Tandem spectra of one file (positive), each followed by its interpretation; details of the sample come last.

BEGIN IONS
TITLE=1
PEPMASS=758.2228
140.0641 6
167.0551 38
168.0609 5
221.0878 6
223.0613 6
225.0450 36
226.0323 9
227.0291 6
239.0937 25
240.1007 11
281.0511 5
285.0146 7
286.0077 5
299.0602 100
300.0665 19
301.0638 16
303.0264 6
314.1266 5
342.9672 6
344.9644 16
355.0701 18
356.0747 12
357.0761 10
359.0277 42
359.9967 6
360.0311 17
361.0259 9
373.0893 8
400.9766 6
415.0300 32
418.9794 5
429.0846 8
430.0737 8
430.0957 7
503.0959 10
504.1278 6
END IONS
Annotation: Reads as siloxane background ion. Retention time: 0.1 min.

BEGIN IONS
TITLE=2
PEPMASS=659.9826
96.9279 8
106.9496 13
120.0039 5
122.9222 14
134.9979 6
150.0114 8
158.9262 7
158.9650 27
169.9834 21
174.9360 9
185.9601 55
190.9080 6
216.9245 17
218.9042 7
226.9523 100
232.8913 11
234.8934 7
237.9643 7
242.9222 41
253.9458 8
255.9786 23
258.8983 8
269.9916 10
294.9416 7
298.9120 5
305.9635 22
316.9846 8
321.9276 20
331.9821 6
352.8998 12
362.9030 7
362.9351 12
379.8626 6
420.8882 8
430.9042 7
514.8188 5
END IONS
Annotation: Reads as inorganic or metal-containing ion. This scan alone may not settle the call. Retention time: 0.2 min.

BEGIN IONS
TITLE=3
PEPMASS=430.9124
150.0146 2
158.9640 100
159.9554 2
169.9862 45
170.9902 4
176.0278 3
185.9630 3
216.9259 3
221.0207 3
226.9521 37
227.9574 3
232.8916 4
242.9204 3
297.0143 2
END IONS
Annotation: Reads as inorganic or metal-containing ion. Retention time: 0.2 min.

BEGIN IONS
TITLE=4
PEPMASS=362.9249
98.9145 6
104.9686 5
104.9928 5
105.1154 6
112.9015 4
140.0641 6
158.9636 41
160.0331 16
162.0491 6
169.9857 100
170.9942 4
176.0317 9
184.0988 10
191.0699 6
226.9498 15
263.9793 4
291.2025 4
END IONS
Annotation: Reads as inorganic or metal-containing ion. This scan alone may not settle the call. Retention time: 0.2 min.

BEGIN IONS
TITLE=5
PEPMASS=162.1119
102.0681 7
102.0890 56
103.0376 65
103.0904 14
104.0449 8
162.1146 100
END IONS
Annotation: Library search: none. Formula: undetermined. Neutral losses: C3H9N to 103.0376. Low-mass fragments fit 103.0376 C4H7O3+. Retention time: 0.3 min.

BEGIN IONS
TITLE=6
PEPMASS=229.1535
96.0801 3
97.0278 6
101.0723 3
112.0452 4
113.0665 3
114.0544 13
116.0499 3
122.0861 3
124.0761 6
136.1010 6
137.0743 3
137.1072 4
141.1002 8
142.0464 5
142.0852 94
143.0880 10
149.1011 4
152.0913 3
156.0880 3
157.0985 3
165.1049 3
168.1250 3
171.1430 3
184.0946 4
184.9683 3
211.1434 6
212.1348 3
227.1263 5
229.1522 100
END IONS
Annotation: Likely formula C11H20N2O3 ([M+H]+, ion C11H21N2O3+). Class: Carboxylic acids and derivatives. Retention time: 0.4 min.
Fragment ions: m/z 229.1522 C11H21N2O3+ (precursor); m/z 211.1434 C11H19N2O2+ (H2O lost); m/z 142.0852 C7H12NO2+ (C4H9NO lost); m/z 137.1072 C8H13N2+ (C3H8O3 lost); m/z 124.0761 C7H10NO+; m/z 114.0544 C5H8NO2+; m/z 97.0278 C5H5O2+

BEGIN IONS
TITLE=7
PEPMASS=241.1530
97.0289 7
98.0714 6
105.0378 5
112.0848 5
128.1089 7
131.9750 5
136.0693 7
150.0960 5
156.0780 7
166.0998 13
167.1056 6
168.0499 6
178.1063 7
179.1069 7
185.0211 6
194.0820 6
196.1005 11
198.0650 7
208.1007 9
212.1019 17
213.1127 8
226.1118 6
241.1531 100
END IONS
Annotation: Composition C12H21N2O3+; not identified further. This scan alone may not settle the call. Retention time: 0.4 min.

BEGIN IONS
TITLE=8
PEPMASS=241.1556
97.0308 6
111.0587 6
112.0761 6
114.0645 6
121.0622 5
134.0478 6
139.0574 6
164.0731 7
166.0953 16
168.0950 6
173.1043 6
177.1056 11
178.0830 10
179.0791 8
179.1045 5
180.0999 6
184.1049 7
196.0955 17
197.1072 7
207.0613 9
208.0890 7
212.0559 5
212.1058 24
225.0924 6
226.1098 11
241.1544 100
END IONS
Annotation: Ion formula probably C12H21N2O3+. This scan alone may not settle the call. Retention time: 0.5 min.

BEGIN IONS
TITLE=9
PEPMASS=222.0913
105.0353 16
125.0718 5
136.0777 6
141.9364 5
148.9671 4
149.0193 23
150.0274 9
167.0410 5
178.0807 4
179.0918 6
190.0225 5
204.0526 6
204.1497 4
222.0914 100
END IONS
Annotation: Ion formula probably C15H12NO+. This scan alone may not settle the call. Retention time: 0.7 min.

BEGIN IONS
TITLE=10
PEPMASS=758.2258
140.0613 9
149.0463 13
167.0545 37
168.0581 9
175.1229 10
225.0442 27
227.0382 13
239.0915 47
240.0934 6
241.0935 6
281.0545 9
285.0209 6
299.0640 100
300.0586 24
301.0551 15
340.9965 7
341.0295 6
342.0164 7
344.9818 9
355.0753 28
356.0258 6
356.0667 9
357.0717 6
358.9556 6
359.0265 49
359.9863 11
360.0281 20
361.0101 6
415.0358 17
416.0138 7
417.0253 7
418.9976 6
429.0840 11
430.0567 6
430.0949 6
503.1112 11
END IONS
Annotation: Reads as siloxane background ion. Retention time: 1.3 min.

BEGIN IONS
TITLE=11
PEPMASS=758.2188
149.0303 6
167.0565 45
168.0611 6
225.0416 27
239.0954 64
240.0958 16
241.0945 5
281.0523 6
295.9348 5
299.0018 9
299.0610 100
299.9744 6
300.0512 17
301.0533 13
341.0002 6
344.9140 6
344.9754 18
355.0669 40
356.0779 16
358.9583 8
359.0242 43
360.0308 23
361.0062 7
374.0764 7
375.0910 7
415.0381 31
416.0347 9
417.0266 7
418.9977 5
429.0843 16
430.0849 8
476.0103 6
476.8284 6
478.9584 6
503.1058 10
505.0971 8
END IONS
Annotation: Reads as siloxane background ion. Retention time: 1.8 min.

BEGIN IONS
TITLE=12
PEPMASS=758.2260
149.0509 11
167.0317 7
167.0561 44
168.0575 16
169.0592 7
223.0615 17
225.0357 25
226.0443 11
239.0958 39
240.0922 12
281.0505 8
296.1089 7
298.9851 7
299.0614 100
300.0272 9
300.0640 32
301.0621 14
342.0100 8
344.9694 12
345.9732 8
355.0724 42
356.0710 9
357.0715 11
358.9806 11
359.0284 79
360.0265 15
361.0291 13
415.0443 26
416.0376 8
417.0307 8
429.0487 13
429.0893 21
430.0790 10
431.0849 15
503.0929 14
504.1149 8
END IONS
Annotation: Reads as siloxane background ion. Retention time: 2.3 min.

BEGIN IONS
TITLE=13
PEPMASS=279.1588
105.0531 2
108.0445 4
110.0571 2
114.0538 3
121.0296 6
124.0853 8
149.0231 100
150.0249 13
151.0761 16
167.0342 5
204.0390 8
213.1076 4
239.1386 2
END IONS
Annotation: Likely formula C16H22O4 ([M+H]+, ion C16H23O4+). Class: Benzene and substituted derivatives. Retention time: 2.5 min.
Chance of each structure for C16H22O4 [M+H]+: Diisobutyl phthalate, CC(C)COC(=O)c1ccccc1C(=O)OCC(C)C 7%; Octyl hydrogen phthalate, CCCCCCCCOC(=O)c1ccccc1C(=O)O 3%; not listed 90%
Fragment ions: m/z 167.0342 C8H7O4+; m/z 151.0761 C9H11O2+; m/z 149.0231 C8H5O3+

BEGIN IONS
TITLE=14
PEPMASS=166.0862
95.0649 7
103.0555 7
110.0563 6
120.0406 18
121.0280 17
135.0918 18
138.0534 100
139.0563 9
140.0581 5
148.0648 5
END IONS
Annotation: Likely formula C9H11NO2 ([M+H]+, ion C9H12NO2+). This scan alone may not settle the call. Retention time: 2.9 min.
Chance of each structure for C9H11NO2 [M+H]+: benzocaine, CCOC(=O)c1ccc(N)cc1 13%; ethyl 4-hydroxybenzenecarboximidate, CCOC(=N)c1ccc(O)cc1 8%; Ethyl 3-aminobenzoate, CCOC(=O)c1cccc(N)c1 7%; not listed 72%
Fragment ions: m/z 138.0534 C7H8NO2+ (C2H4 lost); m/z 121.0280 C7H5O2+ (C2H7N lost); m/z 103.0555 C8H7+ (CH5NO2 lost)

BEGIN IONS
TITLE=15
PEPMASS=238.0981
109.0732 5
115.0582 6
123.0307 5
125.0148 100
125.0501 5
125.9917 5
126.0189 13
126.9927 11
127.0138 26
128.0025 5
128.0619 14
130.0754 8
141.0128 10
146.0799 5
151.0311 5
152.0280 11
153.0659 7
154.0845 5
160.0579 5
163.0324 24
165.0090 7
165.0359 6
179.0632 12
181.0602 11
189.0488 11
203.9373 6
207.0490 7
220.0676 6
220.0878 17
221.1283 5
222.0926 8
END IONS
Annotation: Tentatively Ketamine, CNC1(c2ccccc2Cl)CCCCC1=O (C13H16ClNO, [M+H]+). Class: Benzene and substituted derivatives. This scan alone may not settle the call. Retention time: 2.9 min.
Chance of each structure for C13H16ClNO [M+H]+: Ketamine, CNC1(c2ccccc2Cl)CCCCC1=O 61%; 1-(2-chlorophenyl)-2-methyliminocyclohexan-1-ol, CN=C1CCCCC1(O)c1ccccc1Cl 15%; 2-(2-chlorophenyl)-3-(methylamino)cyclohexan-1-one, CNC1CCCC(=O)C1c1ccccc1Cl 4%; not listed 20%
Fragment ions: m/z 220.0878 C13H15ClN+ (H2O lost); m/z 179.0632 C11H12Cl+ (C2H5NO lost); m/z 165.0090 C9H6ClO+ (C4H11N lost); m/z 151.0311 C9H8Cl+ (C4H9NO lost); m/z 125.0148 C7H6Cl+

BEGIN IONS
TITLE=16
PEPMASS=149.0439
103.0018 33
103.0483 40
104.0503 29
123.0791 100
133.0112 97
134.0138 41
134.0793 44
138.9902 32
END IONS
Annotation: Ion formula probably C5H9O5+. This scan alone may not settle the call. Some main peaks are unassigned, so the spectrum may be mixed. Retention time: 3.1 min.

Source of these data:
Source given for the study: animalia
Mass spectrometer: maXis
Preparation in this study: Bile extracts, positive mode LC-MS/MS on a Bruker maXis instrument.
Method: positive mode LC-MS/MS, maXis
Material: bile
Data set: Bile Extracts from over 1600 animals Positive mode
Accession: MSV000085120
